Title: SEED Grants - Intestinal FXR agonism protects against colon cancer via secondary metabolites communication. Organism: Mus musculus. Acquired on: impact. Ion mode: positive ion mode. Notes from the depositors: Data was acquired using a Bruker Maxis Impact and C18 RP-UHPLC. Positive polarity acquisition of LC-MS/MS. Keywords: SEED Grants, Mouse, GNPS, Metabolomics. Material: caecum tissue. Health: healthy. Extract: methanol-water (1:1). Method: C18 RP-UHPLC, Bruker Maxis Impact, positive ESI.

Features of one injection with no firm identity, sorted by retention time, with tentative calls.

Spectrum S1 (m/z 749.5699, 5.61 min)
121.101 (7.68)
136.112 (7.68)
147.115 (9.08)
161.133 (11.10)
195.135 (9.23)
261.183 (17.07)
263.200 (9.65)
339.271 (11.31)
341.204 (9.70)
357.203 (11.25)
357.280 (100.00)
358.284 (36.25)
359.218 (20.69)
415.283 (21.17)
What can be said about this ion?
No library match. No formula scored well. Low-mass fragments fit 161.133 C12H17+, 136.112 C9H14N+.

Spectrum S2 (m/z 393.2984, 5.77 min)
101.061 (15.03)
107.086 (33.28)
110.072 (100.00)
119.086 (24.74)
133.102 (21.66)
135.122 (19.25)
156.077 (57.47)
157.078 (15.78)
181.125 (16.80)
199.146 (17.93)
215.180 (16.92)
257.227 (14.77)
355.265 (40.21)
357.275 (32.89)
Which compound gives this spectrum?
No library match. No formula scored well. Low-mass fragments fit 156.077 C6H10N3O2+, 119.086 C9H11+, 110.072 C5H8N3+, 107.086 C8H11+. Often a marker: 110.072 (histidine immonium); isomers are possible.

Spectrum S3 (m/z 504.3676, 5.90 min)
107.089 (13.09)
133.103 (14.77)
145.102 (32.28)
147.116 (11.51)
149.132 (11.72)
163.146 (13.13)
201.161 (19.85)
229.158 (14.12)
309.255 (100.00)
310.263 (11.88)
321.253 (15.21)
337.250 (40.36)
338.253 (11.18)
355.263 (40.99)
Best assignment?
The ion is C30H50NO5+. A better scan would help confirm this.

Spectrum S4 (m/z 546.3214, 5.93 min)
172.037 (5.75) "C8H7NNaO2+"
357.281 (3.20) "C24H37O2+"
397.271 (9.80) "C24H38NaO3+"
415.288 (5.38)
416.285 (2.90) "C22H42NO4S+"
431.246 (3.16) "C23H38NNaO3S+•"
450.274 (3.15)
499.223 (3.25)
499.258 (2.96)
517.241 (3.06)
528.316 (5.81)
529.316 (2.62)
544.315 (2.74)
546.321 (100.00)
Best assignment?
Ion formula probably C29H49NNaO5S+. Likely class: Steroids and steroid derivatives. Estimated probability 0.80.

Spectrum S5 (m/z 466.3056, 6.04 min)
91.058 (7.61)
95.058 (8.35)
110.072 (93.07) "C5H8N3+"
156.078 (100.00) "C6H10N3O2+"
165.031 (7.49)
187.113 (7.67)
207.174 (7.92)
241.194 (11.42)
243.087 (7.92)
280.979 (7.92)
353.188 (8.84) "C21H25N2O3+"
363.051 (7.55)
397.308 (14.55) "C25H39N3O+•"
431.247 (12.03)
Identity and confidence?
[M+H]+ of C28H39N3O3; a weak lead is His-C22:6, CCC=CCC=CCC=CCC=CCC=CCC=CCCC(=O)NC(Cc1ncc[nH]1)C(=O)O or something close to it. Likely class: Carboxylic acids and derivatives. Estimated probability 0.56.

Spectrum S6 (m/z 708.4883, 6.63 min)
121.064 (17.47) "C8H9O+"
133.087 (61.62) "C6H13O3+"
147.080 (18.40) "C10H11O+"
165.091 (29.88) "C10H13O2+"
177.111 (32.59)
209.116 (13.54)
233.190 (100.00) "C16H25O+"
234.192 (14.61)
277.217 (97.66) "C18H29O2+"
278.217 (26.05)
321.244 (13.15) "C20H33O3+"
691.461 (35.52) "C36H67O12+"
692.471 (14.78)
708.491 (59.91) "C36H70NO12+ precursor"
Best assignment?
Likely formula C36H66O12 ([M+NH4]+, ion C36H70NO12+). Estimated probability 0.87.
Ranked candidates for C36H66O12 [M+NH4]+: 0.44 Octoxynol-11, CC(C)(C)CC(C)(C)c1ccc(OCCOCCOCCOCCOCCOCCOCCOCCOCCOCCOCCO)cc1 | 0.20 CCCCCCCCc1ccc(OCCOCCOCCOCCOCCOCCOCCOCCOCCOCCOCCO)cc1 | 0.36 something else

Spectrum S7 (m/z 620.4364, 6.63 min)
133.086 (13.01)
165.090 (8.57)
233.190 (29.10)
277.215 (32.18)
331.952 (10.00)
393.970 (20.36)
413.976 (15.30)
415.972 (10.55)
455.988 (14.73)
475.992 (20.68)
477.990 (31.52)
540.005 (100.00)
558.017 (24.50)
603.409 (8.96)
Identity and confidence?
The ion is C32H62NO10+. A better scan would help confirm this. Much of the strong signal is not assigned to this ion.

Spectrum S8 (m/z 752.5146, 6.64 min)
89.060 (19.06) "C4H9O2+"
121.064 (22.47) "C8H9O+"
133.087 (61.67) "C6H13O3+"
147.081 (28.05) "C10H11O+"
165.093 (18.74)
177.113 (33.91) "C8H17O4+"
233.190 (75.39) "C16H25O+"
234.192 (20.35)
259.203 (18.09)
277.215 (100.00)
278.221 (23.00)
735.487 (42.53) "C38H71O13+"
736.498 (16.09)
752.517 (66.16) "C38H74NO13+ precursor"
Annotation?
Likely formula C38H70O13 ([M+NH4]+, ion C38H74NO13+). Estimated probability 0.97.
Ranked candidates for C38H70O13 [M+NH4]+: 0.48 CC(C)(C)CC(C)(C)c1ccc(OCCOCCOCCOCCOCCOCCOCCOCCOCCOCCOCCOCCO)cc1 | 0.12 CCCCCCCCc1ccc(OCCOCCOCCOCCOCCOCCOCCOCCOCCOCCOCCOCCO)cc1 | 0.40 something else

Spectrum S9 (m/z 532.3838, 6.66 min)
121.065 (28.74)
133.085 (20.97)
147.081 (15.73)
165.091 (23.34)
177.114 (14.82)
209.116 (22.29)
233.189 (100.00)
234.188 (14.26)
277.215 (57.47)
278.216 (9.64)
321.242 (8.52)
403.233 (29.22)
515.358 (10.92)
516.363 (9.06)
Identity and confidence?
Ion formula probably C28H54NO8+. Another ion of the same compound would help confirm this.

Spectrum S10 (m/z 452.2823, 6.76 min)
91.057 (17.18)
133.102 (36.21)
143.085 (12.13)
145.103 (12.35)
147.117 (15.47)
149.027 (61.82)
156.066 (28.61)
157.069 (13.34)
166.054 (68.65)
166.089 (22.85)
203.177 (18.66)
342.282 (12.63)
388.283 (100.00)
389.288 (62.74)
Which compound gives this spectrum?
Likely formula C25H41NO4S ([M+H]+, ion C25H42NO4S+).

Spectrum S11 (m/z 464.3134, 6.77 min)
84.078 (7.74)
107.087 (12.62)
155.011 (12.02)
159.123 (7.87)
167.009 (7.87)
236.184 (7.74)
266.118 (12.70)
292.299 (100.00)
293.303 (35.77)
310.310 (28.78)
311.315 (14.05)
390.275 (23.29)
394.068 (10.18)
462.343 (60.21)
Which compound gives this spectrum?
Probably LPE O-18:2, C23H46NO6P, as [M+H]+.

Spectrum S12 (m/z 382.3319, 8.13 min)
95.086 (7.34) "C7H11+"
109.100 (7.95)
111.077 (4.96)
118.086 (100.00) "C5H12NO2+"
119.089 (5.72)
121.104 (18.70)
123.119 (10.14)
135.119 (12.05)
139.117 (6.51)
149.138 (7.98)
161.132 (5.54)
163.152 (7.59)
265.252 (7.51)
336.323 (6.15)
Identity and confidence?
Tentatively the lipid FA 18:1 amide of valine (C23H43NO3, [M+H]+). Estimated probability 0.50.

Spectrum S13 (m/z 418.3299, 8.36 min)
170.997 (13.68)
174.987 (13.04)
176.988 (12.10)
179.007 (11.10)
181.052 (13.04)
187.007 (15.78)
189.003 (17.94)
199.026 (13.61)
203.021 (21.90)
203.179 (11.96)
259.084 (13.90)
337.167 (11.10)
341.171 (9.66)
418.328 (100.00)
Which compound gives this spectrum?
Ion formula probably C24H45NNaO3+. Another ion of the same compound would help confirm this.

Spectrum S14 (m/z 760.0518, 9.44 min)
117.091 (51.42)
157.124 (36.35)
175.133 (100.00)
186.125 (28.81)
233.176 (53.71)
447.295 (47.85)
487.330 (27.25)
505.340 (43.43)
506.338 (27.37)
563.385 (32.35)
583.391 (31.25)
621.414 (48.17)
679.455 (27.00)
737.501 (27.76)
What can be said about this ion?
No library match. No formula scored well.

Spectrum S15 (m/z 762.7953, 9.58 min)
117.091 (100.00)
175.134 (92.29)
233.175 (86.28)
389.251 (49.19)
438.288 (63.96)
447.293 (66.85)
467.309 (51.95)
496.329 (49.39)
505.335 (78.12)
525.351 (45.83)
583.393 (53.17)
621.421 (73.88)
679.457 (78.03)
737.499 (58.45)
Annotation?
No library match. No formula scored well. Low-mass fragments fit 117.091 C6H13O2+.
